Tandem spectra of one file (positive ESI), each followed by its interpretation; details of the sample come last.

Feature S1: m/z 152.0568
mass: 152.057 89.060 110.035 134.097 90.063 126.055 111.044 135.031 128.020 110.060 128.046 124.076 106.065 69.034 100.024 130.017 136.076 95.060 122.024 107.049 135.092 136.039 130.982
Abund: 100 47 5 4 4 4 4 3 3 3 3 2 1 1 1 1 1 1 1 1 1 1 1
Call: The ion is C5H6N5O+. tR 0.4 min.

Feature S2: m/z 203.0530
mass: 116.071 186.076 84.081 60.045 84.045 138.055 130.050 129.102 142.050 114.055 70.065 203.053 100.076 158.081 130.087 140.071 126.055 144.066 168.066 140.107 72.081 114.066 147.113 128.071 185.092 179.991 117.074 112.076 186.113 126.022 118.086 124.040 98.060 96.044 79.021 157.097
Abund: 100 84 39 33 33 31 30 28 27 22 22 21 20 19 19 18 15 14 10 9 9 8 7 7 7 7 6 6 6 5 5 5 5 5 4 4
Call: Small ions: 138.055 C7H8NO2+, 130.050 C5H8NO3+, 126.055 C6H8NO2+, 84.045 C4H6NO+, 60.045 C2H6NO+. Commonly read as 84.045 (glutamate or glutamine fragment), though other structures fit. No confident formula. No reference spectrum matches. tR 0.3 min.

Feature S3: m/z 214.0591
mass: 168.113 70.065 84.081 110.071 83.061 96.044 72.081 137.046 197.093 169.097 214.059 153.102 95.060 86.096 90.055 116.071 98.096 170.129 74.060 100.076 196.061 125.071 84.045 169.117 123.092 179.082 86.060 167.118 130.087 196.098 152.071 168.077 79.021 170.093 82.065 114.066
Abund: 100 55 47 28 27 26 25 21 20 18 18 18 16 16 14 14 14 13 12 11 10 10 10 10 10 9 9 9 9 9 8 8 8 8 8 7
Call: Ion formula probably C6H13KN3O3+. tR 0.3 min.
Ranked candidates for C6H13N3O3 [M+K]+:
  34% Citrulline, NC(=O)NCCCC(N)C(=O)O
  66% not listed
Peak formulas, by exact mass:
  m/z 70.065 C4H8N+
  m/z 72.081 C4H10N+
  m/z 74.060 C3H8NO+
  m/z 82.065 C5H8N+
  m/z 83.061 C4H7N2+
  m/z 84.045 C4H6NO+
  m/z 84.081 C5H10N+
  m/z 86.060 C4H8NO+
  m/z 86.096 C5H12N+
  m/z 90.055 C3H8NO2+
  m/z 95.060 C5H7N2+
  m/z 96.044 C5H6NO+
  m/z 98.096 C6H12N+
  m/z 100.076 C5H10NO+
  m/z 110.071 C5H8N3+
  m/z 114.066 C4H8N3O+ (C2H5KO2 lost)
  m/z 116.071 C5H10NO2+ (CH3KN2O lost)
  m/z 125.071 C6H9N2O+ (H4KNO2 lost)
  m/z 130.087 C6H12NO2+ (HKN2O lost)
  m/z 214.059 precursor

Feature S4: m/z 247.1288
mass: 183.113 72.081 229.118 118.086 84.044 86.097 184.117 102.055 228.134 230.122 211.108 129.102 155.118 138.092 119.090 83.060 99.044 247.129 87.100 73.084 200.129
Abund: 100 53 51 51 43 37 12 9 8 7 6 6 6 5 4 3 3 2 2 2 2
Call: [M+H]+ of C10H18N2O5; a weak lead is H-glu-val-oh, CC(C)C(NC(=O)C(N)CCC(=O)O)C(=O)O or something close to it. Likely class: Carboxylic acids and derivatives. tR 0.4 min.
Ranked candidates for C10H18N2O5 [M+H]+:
  64% H-glu-val-oh, CC(C)C(NC(=O)C(N)CCC(=O)O)C(=O)O
  4% gamma-glutamylvaline, CC(C)C(NC(=O)CCC(N)C(=O)O)C(=O)O
  32% not listed
Peak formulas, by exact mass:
  m/z 72.081 C4H10N+
  m/z 84.044 C4H6NO+
  m/z 86.097 C5H12N+
  m/z 102.055 C4H8NO2+
  m/z 118.086 C5H12NO2+
  m/z 129.102 C6H13N2O+
  m/z 138.092 C8H12NO+
  m/z 155.118 C8H15N2O+ (C2H4O4 lost)
  m/z 183.113 C9H15N2O2+ (CH2O2 + H2O lost)
  m/z 211.108 C10H15N2O3+ (2 H2O lost)
  m/z 229.118 C10H17N2O4+ (H2O lost)
  m/z 247.129 precursor

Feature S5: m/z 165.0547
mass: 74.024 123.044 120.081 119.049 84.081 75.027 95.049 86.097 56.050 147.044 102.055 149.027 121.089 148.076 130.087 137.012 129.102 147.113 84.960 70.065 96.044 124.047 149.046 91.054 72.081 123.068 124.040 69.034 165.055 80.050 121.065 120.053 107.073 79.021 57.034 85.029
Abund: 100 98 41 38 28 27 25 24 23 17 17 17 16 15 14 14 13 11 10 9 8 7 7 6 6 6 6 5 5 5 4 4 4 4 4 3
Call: Losses from the precursor: H2O to 147.044, C2H2O to 123.044, CH2O2 to 119.049. Small ions: 130.087 C6H12NO2+, 124.040 C6H6NO2+, 123.044 C7H7O2+, 102.055 C4H8NO2+, 91.054 C7H7+, 86.097 C5H12N+, 69.034 C4H5O+, 56.050 C3H6N+. Commonly read as 86.097 (leucine or isoleucine immonium), though other structures fit. No confident formula. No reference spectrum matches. tR 0.3 min.

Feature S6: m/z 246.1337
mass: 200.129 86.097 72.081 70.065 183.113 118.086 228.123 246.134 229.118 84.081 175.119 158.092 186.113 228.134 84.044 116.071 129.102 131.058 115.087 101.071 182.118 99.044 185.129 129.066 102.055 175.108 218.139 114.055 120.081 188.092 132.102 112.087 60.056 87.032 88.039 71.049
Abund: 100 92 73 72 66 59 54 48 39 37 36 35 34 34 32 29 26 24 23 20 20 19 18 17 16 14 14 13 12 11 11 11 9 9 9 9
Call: Ion C11H20NO5+, likely [M+H]+ of C11H19NO5; structure open. Likely class: Carboxylic acids and derivatives. tR 0.4 min.
Peak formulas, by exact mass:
  m/z 70.065 C4H8N+
  m/z 71.049 C4H7O+
  m/z 72.081 C4H10N+
  m/z 84.044 C4H6NO+
  m/z 84.081 C5H10N+
  m/z 86.097 C5H12N+
  m/z 88.039 C3H6NO2+
  m/z 99.044 C5H7O2+
  m/z 102.055 C4H8NO2+
  m/z 114.055 C5H8NO2+
  m/z 116.071 C5H10NO2+
  m/z 118.086 C5H12NO2+
  m/z 120.081 C8H10N+
  m/z 132.102 C6H14NO2+
  m/z 182.118 C10H16NO2+ (CH2O2 + H2O lost)
  m/z 186.113 C9H16NO3+ (C2H4O2 lost)
  m/z 188.092 C8H14NO4+ (C3H6O lost)
  m/z 200.129 C10H18NO3+ (CH2O2 lost)
  m/z 218.139 C10H20NO4+ (CO lost)
  m/z 228.123 C11H18NO4+ (H2O lost)
  m/z 246.134 precursor

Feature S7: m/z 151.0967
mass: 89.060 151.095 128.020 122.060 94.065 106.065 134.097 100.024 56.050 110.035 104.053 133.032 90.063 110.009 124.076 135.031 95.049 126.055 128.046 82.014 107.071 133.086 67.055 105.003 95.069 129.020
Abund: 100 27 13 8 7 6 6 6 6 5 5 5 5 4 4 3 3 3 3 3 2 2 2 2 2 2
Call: [M+H]+ of C6H14O4, probably Triethylene glycol, OCCOCCOCCO. tR 0.4 min.
Ranked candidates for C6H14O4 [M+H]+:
  73% Triethylene glycol, OCCOCCOCCO
  27% not listed
Peak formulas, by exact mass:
  m/z 89.060 C4H9O2+ (piece *CCOCCO)
  m/z 151.095 precursor

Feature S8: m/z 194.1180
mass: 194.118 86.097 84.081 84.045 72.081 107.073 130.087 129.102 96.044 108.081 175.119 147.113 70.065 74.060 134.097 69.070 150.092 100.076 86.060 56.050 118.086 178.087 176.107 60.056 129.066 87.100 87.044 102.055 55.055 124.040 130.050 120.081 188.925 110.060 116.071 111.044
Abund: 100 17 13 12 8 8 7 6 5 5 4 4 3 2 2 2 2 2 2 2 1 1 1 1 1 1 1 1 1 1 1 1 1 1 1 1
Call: Ion C11H16NO2+, likely [M+H]+ of C11H15NO2; structure open. tR 0.3 min.
Peak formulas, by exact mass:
  m/z 55.055 C4H7+
  m/z 56.050 C3H6N+
  m/z 69.070 C5H9+
  m/z 70.065 C4H8N+
  m/z 72.081 C4H10N+
  m/z 74.060 C3H8NO+
  m/z 84.045 C4H6NO+
  m/z 84.081 C5H10N+
  m/z 86.060 C4H8NO+
  m/z 86.097 C5H12N+
  m/z 87.044 C4H7O2+
  m/z 96.044 C5H6NO+ (C6H10O lost)
  m/z 100.076 C5H10NO+ (C6H6O lost)
  m/z 102.055 C4H8NO2+ (C7H8 lost)
  m/z 107.073 C7H9N+•
  m/z 108.081 C7H10N+ (C4H6O2 lost)
  m/z 110.060 C6H8NO+ (C5H8O lost)
  m/z 111.044 C6H7O2+ (C5H9N lost)
  m/z 116.071 C5H10NO2+ (C6H6 lost)
  m/z 118.086 C5H12NO2+ (C6H4 lost)
  m/z 120.081 C8H10N+ (C3H6O2 lost)
  m/z 124.040 C6H6NO2+ (C5H10 lost)
  m/z 130.087 C6H12NO2+ (C5H4 lost)
  m/z 134.097 C9H12N+ (C2H4O2 lost)
  m/z 150.092 C9H12NO+ (C2H4O lost)
  m/z 176.107 C11H14NO+ (H2O lost)
  m/z 178.087 C10H12NO2+ (CH4 lost)
  m/z 194.118 precursor

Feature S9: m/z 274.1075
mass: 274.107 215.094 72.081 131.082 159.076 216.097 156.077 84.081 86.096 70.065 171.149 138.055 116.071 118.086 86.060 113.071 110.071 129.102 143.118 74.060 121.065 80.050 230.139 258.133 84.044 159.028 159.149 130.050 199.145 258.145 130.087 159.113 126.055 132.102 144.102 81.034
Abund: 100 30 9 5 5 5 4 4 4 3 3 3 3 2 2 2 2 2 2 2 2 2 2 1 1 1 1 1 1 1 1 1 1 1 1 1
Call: Small ions: 156.077 C6H10N3O2+, 143.118 C7H15N2O+, 138.055 C7H8NO2+, 131.082 C5H11N2O2+, 129.102 C6H13N2O+, 121.065 C8H9O+, 118.086 C5H12NO2+, 116.071 C5H10NO2+, 113.071 C5H9N2O+, 110.071 C5H8N3+, 86.096 C5H12N+, 86.060 C4H8NO+, 84.081 C5H10N+, 80.050 C5H6N+, 74.060 C3H8NO+, 72.081 C4H10N+, 70.065 C4H8N+. No confident formula. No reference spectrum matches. tR 0.4 min.

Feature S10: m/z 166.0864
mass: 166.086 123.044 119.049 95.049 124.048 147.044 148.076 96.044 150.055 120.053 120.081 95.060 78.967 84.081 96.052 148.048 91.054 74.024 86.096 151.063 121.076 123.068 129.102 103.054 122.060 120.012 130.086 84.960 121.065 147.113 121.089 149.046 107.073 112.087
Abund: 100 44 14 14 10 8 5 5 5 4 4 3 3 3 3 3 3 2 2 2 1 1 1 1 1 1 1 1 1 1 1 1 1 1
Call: Ion C9H12NO2+, likely [M+H]+ of C9H11NO2; structure open. tR 0.3 min.
Peak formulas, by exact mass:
  m/z 74.024 C2H4NO2+ (C7H8 lost)
  m/z 84.081 C5H10N+ (C4H2O2 lost)
  m/z 91.054 C7H7+ (C2H5NO2 lost)
  m/z 95.049 C6H7O+ (C3H5NO lost)
  m/z 96.044 C5H6NO+ (C4H6O lost)
  m/z 119.049 C8H7O+ (CH5NO lost)
  m/z 120.081 C8H10N+ (CH2O2 lost)
  m/z 123.044 C7H7O2+ (C2H5N lost)
  m/z 148.076 C9H10NO+ (H2O lost)
  m/z 150.055 C8H8NO2+ (CH4 lost)
  m/z 166.086 precursor

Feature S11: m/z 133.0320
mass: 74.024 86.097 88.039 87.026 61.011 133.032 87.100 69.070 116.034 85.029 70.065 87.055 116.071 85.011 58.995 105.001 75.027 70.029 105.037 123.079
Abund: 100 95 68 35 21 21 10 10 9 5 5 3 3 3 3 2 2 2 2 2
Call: Losses from the precursor: CH2O2 to 87.026. Small ions: 85.029 C4H5O2+, 69.070 C5H9+. No confident formula. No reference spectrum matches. tR 0.3 min.

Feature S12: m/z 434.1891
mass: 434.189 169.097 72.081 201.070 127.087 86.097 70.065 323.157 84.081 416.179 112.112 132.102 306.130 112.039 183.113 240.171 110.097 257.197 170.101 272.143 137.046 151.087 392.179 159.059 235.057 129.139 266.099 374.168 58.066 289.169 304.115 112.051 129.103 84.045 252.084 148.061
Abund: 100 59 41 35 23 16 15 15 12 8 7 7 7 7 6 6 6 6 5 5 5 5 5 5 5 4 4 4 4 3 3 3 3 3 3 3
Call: Ion C17H32N5O4S2+, likely [M+H]+ of C17H31N5O4S2; structure open. Likely class: Carboxylic acids and derivatives. tR 0.4 min.
Peak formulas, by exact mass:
  m/z 58.066 C3H8N+
  m/z 70.065 C4H8N+
  m/z 72.081 C4H10N+
  m/z 84.045 C4H6NO+
  m/z 84.081 C5H10N+
  m/z 86.097 C5H12N+
  m/z 110.097 C7H12N+
  m/z 112.039 C5H6NO2+
  m/z 112.051 C4H6N3O+
  m/z 112.112 C7H14N+
  m/z 127.087 C6H11N2O+
  m/z 129.103 C6H13N2O+
  m/z 129.139 C7H17N2+
  m/z 132.102 C6H14NO2+
  m/z 151.087 C8H11N2O+
  m/z 159.059 C6H11N2OS+
  m/z 169.097 C8H13N2O2+
  m/z 183.113 C9H15N2O2+
  m/z 240.171 C12H22N3O2+
  m/z 257.197 C12H25N4O2+
  m/z 266.099 C9H20N3O2S2+
  m/z 272.143 C12H22N3O2S+
  m/z 289.169 C12H25N4O2S+
  m/z 304.115 C12H22N3O2S2+
  m/z 306.130 C12H24N3O2S2+
  m/z 323.157 C12H27N4O2S2+
  m/z 374.168 C15H28N5O2S2+ (C2H4O2 lost)
  m/z 392.179 C15H30N5O3S2+ (C2H2O lost)
  m/z 416.179 C17H30N5O3S2+ (H2O lost)
  m/z 434.189 precursor

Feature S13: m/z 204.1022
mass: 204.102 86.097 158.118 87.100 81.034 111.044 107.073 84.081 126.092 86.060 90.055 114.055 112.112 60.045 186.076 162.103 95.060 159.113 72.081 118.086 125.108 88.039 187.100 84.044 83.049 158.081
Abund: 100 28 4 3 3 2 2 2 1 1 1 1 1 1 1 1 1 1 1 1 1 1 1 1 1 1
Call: Ion formula probably C12H14NO2+. tR 0.4 min.

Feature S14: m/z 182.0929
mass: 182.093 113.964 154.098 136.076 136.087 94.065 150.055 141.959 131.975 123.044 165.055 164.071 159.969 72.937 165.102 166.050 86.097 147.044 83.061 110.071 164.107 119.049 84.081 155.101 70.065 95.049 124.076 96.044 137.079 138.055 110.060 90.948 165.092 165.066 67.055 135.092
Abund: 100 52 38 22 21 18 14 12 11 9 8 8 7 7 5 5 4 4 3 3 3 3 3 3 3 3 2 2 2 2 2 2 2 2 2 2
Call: Ion formula probably C8H12N3O2+. The call may need more than this one scan. tR 0.5 min.

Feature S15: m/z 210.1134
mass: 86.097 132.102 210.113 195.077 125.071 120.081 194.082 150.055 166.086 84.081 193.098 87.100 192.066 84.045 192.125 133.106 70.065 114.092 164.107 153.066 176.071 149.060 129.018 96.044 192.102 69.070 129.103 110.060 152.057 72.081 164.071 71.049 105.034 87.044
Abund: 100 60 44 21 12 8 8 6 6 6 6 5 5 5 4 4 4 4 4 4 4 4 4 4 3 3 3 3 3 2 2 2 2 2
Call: The ion is C11H16NO3+. This scan alone may not settle the call. tR 0.3 min.
Peak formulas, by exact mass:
  m/z 70.065 C4H8N+
  m/z 84.045 C4H6NO+
  m/z 84.081 C5H10N+
  m/z 86.097 C5H12N+
  m/z 120.081 C8H10N+ (C3H6O3 lost)
  m/z 150.055 C8H8NO2+ (C3H8O lost)
  m/z 166.086 C9H12NO2+ (C2H4O lost)
  m/z 194.082 C10H12NO3+ (CH4 lost)
  m/z 210.113 precursor
